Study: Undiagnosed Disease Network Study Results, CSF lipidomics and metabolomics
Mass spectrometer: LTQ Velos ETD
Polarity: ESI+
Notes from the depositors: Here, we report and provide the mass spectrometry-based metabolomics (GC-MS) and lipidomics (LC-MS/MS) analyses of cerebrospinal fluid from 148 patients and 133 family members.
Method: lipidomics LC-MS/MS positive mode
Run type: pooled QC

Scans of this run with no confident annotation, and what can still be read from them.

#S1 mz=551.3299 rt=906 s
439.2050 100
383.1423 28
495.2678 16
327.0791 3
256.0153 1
Tentatively bis(2,4-ditert-butylphenyl) phenyl phosphate, CC(C)(C)c1ccc(OP(=O)(Oc2ccccc2)Oc2ccc(C(C)(C)C)cc2C(C)(C)C)c(C(C)(C)C)c1 (C34H47O4P, [M+H]+). Class: Organic phosphoric acids and derivatives. Estimated probability 0.55.
Structure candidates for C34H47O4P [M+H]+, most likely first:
55% bis(2,4-ditert-butylphenyl) phenyl phosphate, CC(C)(C)c1ccc(OP(=O)(Oc2ccccc2)Oc2ccc(C(C)(C)C)cc2C(C)(C)C)c(C(C)(C)C)c1
45% none of these
Fragment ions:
m/z 383.1423 C22H24O4P+
m/z 439.2050 C26H32O4P+
m/z 495.2678 C30H40O4P+

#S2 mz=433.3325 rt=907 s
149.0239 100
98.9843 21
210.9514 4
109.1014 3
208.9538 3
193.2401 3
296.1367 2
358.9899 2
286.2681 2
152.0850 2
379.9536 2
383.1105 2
Tentative composition C27H45O4+. Estimated probability 0.58.
Structure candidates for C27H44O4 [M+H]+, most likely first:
16% 2-O-decyl 1-O-nonyl benzene-1,2-dicarboxylate, CCCCCCCCCCOC(=O)c1ccccc1C(=O)OCCCCCCCCC
84% none of these
Fragment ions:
m/z 149.0239 C8H5O3+

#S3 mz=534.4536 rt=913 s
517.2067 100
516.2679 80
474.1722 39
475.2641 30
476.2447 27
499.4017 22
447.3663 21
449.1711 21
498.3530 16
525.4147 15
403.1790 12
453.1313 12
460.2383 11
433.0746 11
Tentative composition C33H60NO4+. Much of the strong signal is not assigned to this ion.

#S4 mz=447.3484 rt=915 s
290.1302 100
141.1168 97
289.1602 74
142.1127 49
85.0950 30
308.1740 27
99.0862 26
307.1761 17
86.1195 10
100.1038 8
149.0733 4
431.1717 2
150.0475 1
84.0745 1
Tentative composition C28H47O4+. This scan alone may not settle the call. Much of the strong signal is not assigned to this ion.

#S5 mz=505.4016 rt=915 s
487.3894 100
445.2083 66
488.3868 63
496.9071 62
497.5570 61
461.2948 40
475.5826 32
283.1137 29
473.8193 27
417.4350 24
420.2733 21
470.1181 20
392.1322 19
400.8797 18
Tentative composition C30H53N2O4+.

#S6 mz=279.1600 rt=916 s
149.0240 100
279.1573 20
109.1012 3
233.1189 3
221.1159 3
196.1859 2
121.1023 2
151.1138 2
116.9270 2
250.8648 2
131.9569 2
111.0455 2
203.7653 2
Tentatively Dibutyl phthalate, CCCCOC(=O)c1ccccc1C(=O)OCCCC or a related isomer (C16H22O4, [M+H]+). Class: Benzene and substituted derivatives. Estimated probability 0.51.
Structure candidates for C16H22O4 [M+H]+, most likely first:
51% Dibutyl phthalate, CCCCOC(=O)c1ccccc1C(=O)OCCCC
7% Diisobutyl phthalate, CC(C)COC(=O)c1ccccc1C(=O)OCC(C)C
5% MEHP, CCCCC(CC)COC(=O)c1ccccc1C(=O)O
37% none of these
Fragment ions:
m/z 149.0240 C8H5O3+
m/z 279.1573 C16H23O4+ precursor

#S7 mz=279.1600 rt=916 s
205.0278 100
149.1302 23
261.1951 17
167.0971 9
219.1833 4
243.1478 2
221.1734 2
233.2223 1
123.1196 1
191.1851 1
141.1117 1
Tentative composition C16H23O4+. This scan alone may not settle the call. Much of the strong signal is not assigned to this ion.

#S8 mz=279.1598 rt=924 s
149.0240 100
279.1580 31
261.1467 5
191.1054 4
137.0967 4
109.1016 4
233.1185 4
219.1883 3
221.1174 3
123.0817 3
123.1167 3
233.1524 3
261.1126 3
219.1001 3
Ion C16H23O4+, likely [M+H]+ of C16H22O4; structure open. Class: Benzene and substituted derivatives. Estimated probability 0.96.
Structure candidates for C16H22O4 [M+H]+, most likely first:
30% Dibutyl phthalate, CCCCOC(=O)c1ccccc1C(=O)OCCCC
7% Diisobutyl phthalate, CC(C)COC(=O)c1ccccc1C(=O)OCC(C)C
5% MEHP, CCCCC(CC)COC(=O)c1ccccc1C(=O)O
58% none of these
Fragment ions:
m/z 137.0967 C9H13O+
m/z 149.0240 C8H5O3+
m/z 279.1580 C16H23O4+ precursor

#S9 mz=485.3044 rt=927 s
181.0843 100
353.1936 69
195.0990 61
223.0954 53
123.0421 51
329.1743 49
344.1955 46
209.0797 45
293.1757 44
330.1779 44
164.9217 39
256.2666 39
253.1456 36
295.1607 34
Tentative composition C28H46KO4+. Another ion of the same compound would help confirm this.

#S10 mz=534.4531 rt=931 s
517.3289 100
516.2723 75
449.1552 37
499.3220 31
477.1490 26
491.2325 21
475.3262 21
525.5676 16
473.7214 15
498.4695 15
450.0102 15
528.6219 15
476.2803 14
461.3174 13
Tentative composition C33H60NO4+. Much of the strong signal is not assigned to this ion.

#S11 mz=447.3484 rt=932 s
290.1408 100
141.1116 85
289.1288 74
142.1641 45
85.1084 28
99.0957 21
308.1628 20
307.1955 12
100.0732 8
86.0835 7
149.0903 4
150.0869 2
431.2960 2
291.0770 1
Tentative composition C28H47O4+. This scan alone may not settle the call. Much of the strong signal is not assigned to this ion.

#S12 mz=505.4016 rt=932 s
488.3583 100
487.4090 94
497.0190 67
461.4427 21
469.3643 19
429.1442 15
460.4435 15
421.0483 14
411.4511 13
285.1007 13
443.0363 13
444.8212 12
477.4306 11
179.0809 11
Tentative composition C30H53N2O4+. This scan alone may not settle the call.

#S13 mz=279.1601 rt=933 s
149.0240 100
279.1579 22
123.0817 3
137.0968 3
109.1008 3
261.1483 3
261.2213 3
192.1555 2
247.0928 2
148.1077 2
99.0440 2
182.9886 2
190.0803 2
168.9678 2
Tentatively Dibutyl phthalate, CCCCOC(=O)c1ccccc1C(=O)OCCCC or a related isomer (C16H22O4, [M+H]+). Class: Benzene and substituted derivatives. Estimated probability 0.51.
Structure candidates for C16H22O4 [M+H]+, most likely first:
51% Dibutyl phthalate, CCCCOC(=O)c1ccccc1C(=O)OCCCC
7% Diisobutyl phthalate, CC(C)COC(=O)c1ccccc1C(=O)OCC(C)C
5% MEHP, CCCCC(CC)COC(=O)c1ccccc1C(=O)O
37% none of these
Fragment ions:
m/z 149.0240 C8H5O3+
m/z 279.1579 C16H23O4+ precursor

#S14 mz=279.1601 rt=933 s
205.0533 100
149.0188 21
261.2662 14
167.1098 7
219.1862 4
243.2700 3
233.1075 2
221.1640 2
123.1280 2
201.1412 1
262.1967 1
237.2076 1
Ion formula C16H23O4+; adduct and structure open. This scan alone may not settle the call. Much of the strong signal is not assigned to this ion.

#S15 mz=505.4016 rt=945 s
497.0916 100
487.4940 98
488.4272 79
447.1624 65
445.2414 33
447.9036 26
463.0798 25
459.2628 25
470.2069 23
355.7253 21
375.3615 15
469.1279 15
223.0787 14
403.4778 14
Tentative composition C30H53N2O4+. This scan alone may not settle the call.

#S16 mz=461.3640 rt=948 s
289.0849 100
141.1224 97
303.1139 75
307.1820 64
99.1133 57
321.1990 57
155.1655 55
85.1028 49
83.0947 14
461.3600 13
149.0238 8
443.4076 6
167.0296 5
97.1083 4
Ion formula C29H49O4+; adduct and structure open. This scan alone may not settle the call. Much of the strong signal is not assigned to this ion.

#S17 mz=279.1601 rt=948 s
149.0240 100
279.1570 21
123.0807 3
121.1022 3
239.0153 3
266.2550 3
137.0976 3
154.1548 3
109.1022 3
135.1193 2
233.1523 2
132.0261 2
Tentatively Dibutyl phthalate, CCCCOC(=O)c1ccccc1C(=O)OCCCC or a related isomer (C16H22O4, [M+H]+). Class: Benzene and substituted derivatives. Estimated probability 0.51.
Structure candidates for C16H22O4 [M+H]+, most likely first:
51% Dibutyl phthalate, CCCCOC(=O)c1ccccc1C(=O)OCCCC
7% Diisobutyl phthalate, CC(C)COC(=O)c1ccccc1C(=O)OCC(C)C
5% MEHP, CCCCC(CC)COC(=O)c1ccccc1C(=O)O
37% none of these
Fragment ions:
m/z 149.0240 C8H5O3+
m/z 279.1570 C16H23O4+ precursor

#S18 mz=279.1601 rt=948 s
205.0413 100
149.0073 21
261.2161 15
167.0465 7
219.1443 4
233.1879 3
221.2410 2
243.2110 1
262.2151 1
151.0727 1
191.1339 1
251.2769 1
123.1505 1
Ion formula C16H23O4+; adduct and structure open. This scan alone may not settle the call. Much of the strong signal is not assigned to this ion.

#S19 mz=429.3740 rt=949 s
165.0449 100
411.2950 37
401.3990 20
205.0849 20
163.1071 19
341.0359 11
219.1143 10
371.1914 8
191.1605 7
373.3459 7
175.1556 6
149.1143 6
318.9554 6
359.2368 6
Ion formula C29H49O2+; adduct and structure open. This scan alone may not settle the call. Much of the strong signal is not assigned to this ion.

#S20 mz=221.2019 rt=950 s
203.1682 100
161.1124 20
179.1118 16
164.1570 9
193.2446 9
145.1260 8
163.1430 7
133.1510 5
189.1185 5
Tentative composition C14H25N2+. Estimated probability 0.68.
Fragment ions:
m/z 203.1682 C14H21N+•

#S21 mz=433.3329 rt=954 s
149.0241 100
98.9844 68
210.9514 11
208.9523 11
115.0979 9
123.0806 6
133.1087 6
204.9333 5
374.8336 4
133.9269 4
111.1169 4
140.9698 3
Tentative composition C27H45O4+. Estimated probability 0.58.
Structure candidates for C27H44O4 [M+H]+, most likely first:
16% 2-O-decyl 1-O-nonyl benzene-1,2-dicarboxylate, CCCCCCCCCCOC(=O)c1ccccc1C(=O)OCCCCCCCCC
84% none of these
Fragment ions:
m/z 123.0806 C8H11O+
m/z 149.0241 C8H5O3+

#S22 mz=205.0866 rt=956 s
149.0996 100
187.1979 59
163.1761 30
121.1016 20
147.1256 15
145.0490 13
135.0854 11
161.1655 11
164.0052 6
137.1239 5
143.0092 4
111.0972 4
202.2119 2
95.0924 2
Ion formula C12H13O3+; adduct and structure open. This scan alone may not settle the call. Much of the strong signal is not assigned to this ion.

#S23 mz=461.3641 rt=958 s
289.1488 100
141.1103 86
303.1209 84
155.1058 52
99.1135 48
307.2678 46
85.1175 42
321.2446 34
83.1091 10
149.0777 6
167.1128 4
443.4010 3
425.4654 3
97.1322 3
Ion formula C29H49O4+; adduct and structure open. This scan alone may not settle the call. Much of the strong signal is not assigned to this ion.

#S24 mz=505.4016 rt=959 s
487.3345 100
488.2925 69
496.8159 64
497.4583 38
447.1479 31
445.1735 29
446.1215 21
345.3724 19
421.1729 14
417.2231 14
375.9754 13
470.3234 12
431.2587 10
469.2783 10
Tentative composition C30H53N2O4+. This scan alone may not settle the call. Much of the strong signal is not assigned to this ion.

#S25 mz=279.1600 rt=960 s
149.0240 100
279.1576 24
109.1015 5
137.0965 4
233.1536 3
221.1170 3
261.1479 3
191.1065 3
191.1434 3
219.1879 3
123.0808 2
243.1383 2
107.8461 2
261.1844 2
Tentatively Dibutyl phthalate, CCCCOC(=O)c1ccccc1C(=O)OCCCC or a related isomer (C16H22O4, [M+H]+). Class: Benzene and substituted derivatives. Estimated probability 0.50.
Structure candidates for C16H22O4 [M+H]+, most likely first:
50% Dibutyl phthalate, CCCCOC(=O)c1ccccc1C(=O)OCCCC
7% Diisobutyl phthalate, CC(C)COC(=O)c1ccccc1C(=O)OCC(C)C
5% MEHP, CCCCC(CC)COC(=O)c1ccccc1C(=O)O
38% none of these
Fragment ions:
m/z 109.1015 C8H13+
m/z 137.0965 C9H13O+
m/z 149.0240 C8H5O3+
m/z 279.1576 C16H23O4+ precursor

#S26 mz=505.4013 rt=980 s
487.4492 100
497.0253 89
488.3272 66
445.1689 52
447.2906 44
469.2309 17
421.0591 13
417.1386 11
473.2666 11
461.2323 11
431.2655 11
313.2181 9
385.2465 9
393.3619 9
Tentative composition C30H53N2O4+. This scan alone may not settle the call. Much of the strong signal is not assigned to this ion.

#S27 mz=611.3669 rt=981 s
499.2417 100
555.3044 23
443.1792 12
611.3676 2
Tentative composition C40H52O3P+. Class: Benzene and substituted derivatives. Estimated probability 0.66.
Structure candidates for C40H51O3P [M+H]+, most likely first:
10% CC(C)(C)c1ccc(OP(Oc2ccc(-c3ccccc3)cc2)Oc2ccc(C(C)(C)C)cc2C(C)(C)C)c(C(C)(C)C)c1 (in silico)
90% none of these
Fragment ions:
m/z 443.1792 C28H28O3P+
m/z 499.2417 C32H36O3P+
m/z 555.3044 C36H44O3P+
m/z 611.3676 C40H52O3P+ precursor

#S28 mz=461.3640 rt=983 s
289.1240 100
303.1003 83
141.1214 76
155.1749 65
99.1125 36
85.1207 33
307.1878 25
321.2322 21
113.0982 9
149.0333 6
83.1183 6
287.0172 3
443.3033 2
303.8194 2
Ion formula C29H49O4+; adduct and structure open. This scan alone may not settle the call. Much of the strong signal is not assigned to this ion.

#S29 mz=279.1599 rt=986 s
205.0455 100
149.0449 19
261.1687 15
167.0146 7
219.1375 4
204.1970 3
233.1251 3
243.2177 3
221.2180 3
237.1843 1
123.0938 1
Ion formula C16H23O4+; adduct and structure open. This scan alone may not settle the call. Much of the strong signal is not assigned to this ion.
